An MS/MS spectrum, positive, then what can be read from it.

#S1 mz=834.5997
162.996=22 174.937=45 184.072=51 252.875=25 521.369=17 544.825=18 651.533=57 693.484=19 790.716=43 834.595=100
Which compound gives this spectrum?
Probably PC 40:6, C48H84NO8P, as [M+H]+. Observed at 1364 s.

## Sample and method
Organism or sample type: Homo sapiens
Instrument: 6540 Q-TOF LC/MS
Run details: material: MAIT cells (CD161+ TCR Va7.2+), intracellular extract; time: 16 h; treatment: unstimulated control
Title: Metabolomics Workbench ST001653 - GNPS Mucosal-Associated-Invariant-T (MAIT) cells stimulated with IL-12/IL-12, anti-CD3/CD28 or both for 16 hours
